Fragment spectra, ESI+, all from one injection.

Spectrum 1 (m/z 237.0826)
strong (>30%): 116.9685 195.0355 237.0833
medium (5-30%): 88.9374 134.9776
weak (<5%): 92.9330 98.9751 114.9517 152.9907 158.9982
Probably not a sample metabolite as such: calcium adduct ion, CaC8H21O3S+. Retention 268 s.

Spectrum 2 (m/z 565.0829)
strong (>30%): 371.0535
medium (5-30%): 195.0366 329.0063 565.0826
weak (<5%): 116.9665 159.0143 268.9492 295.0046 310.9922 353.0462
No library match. Formula candidates: C16H27N2O16P2+ (100% of fragment height). Retention 526 s.

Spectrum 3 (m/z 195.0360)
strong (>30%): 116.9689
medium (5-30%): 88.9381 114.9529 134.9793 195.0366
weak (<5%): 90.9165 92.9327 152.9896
Likely inorganic or metal-containing ion. Retention 705 s.

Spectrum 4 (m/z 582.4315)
strong (>30%): 413.3259 [C24H45O5+] 431.3372 [C24H47O6+] 565.4073 582.4399 [C33H60NO7+ (precursor)]
medium (5-30%): 129.0529 147.0651 [C6H11O4+] 267.2694 [C18H35O+] 547.4041 [C33H55O6+ (loss of H2O + NH3)]
weak (<5%): 395.3099 547.3807
Ion formula probably C33H60NO7+. Retention 300 s.

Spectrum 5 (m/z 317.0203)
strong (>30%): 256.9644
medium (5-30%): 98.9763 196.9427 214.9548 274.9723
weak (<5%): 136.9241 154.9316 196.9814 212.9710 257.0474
Likely inorganic or metal-containing ion. Retention 1084 s.

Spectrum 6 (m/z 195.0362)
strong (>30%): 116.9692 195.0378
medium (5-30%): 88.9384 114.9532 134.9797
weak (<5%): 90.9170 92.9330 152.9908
Likely inorganic or metal-containing ion. Retention 449 s.

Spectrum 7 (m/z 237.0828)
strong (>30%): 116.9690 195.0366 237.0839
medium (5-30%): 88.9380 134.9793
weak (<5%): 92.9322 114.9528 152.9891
Probably not a sample metabolite as such: calcium adduct ion, CaC8H21O3S+. Retention 677 s.

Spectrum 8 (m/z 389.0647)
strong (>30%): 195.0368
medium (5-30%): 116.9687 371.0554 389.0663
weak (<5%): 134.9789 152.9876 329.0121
Possibly a dimer of the ion at 195.0368. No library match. Formula: undetermined. Neutral losses: H2O to 371.0554. Retention 333 s.

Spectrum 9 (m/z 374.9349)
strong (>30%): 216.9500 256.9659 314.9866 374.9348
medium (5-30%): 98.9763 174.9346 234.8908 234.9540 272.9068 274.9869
Likely inorganic or metal-containing ion. Retention 1085 s.

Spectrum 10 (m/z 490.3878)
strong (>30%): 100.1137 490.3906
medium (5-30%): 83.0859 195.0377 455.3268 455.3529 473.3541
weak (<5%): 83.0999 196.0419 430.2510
Ion formula probably C30H52NO4+. This scan alone may not settle the call. Retention 255 s.

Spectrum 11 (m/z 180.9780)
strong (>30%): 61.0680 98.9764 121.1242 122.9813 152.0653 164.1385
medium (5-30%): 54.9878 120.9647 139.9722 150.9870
Likely inorganic or metal-containing ion. This scan alone may not settle the call. Retention 702 s.

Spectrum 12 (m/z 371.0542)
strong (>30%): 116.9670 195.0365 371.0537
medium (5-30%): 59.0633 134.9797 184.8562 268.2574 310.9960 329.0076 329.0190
Likely metal adduct ion. Retention 340 s.

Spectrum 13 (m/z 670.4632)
strong (>30%): 385.2954 [C22H41O5+] 501.3574 [C31H49O5+] 519.3692 [C31H51O6+] 653.4373 670.4717 [C40H64NO7+ (precursor)]
medium (5-30%): 119.0863 [C9H11+] 239.2365 [C16H31O+] 367.2743 519.4149 635.5320
Ion formula probably C40H64NO7+. Retention 312 s.

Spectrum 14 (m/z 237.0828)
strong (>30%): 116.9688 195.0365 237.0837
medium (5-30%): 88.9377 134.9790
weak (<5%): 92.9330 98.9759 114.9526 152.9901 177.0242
Probably not a sample metabolite as such: calcium adduct ion, CaC8H21O3S+. Retention 577 s.

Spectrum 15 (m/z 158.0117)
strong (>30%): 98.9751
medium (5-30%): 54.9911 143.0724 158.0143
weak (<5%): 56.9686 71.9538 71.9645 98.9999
Likely inorganic or metal-containing ion. Retention 268 s.

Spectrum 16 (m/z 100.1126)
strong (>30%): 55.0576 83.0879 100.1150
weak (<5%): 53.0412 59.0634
Composition C6H14N+; not identified further. Retention 679 s.

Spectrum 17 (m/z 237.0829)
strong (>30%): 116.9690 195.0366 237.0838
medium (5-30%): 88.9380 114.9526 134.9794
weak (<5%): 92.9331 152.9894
Probably not a sample metabolite as such: calcium adduct ion, CaC8H21O3S+. Retention 666 s.

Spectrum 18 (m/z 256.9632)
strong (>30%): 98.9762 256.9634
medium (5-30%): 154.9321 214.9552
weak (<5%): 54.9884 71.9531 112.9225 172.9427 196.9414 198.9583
Likely inorganic or metal-containing ion. Retention 1095 s.

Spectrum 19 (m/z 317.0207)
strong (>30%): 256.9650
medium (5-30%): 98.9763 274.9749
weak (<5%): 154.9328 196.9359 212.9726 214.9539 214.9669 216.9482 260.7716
Likely inorganic or metal-containing ion. Retention 1108 s.

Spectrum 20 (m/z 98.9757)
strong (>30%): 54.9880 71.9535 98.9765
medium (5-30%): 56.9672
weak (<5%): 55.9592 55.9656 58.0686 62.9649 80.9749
Likely inorganic or metal-containing ion. Retention 1089 s.

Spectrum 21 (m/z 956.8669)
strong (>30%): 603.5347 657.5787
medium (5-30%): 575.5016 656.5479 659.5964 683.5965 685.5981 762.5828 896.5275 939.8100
Ion formula probably C61H114NO6+. This scan alone may not settle the call. Retention 670 s.

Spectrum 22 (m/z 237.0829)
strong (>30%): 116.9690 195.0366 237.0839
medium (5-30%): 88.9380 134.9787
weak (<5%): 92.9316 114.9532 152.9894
Probably not a sample metabolite as such: calcium adduct ion, CaC8H21O3S+. Retention 699 s.

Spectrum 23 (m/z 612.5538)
strong (>30%): 313.2728 [C19H37O3+] 339.2882 [C21H39O3+] 577.5141
medium (5-30%): 265.2529 [C18H33O+] 595.5265 612.5518 [C37H74NO5+ (precursor)]
weak (<5%): 239.2376 [C16H31O+] 247.2414 257.2477 575.6689
Composition C37H74NO5+; not identified further. Retention 481 s.

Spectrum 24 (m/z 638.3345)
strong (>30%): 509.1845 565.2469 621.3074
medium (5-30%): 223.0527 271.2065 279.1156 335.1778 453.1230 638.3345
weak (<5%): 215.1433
Ion formula probably C33H54NO7P2+. Retention 294 s.

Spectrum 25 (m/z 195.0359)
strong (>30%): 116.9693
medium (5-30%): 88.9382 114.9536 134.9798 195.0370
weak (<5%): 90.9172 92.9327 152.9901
Likely inorganic or metal-containing ion. Retention 689 s.

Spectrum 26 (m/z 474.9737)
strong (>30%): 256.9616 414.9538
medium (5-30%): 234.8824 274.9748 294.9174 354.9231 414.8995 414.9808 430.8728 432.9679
Likely inorganic or metal-containing ion. This scan alone may not settle the call. Retention 1109 s.

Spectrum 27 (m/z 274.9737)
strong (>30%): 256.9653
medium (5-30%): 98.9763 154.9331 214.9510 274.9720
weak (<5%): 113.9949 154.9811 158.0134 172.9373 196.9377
Likely inorganic or metal-containing ion. Retention 1097 s.

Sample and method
Organism or sample type: Homo sapiens
Sample: clinical group: healthy control; material: fasted plasma; method: positive mode QTOF
Project: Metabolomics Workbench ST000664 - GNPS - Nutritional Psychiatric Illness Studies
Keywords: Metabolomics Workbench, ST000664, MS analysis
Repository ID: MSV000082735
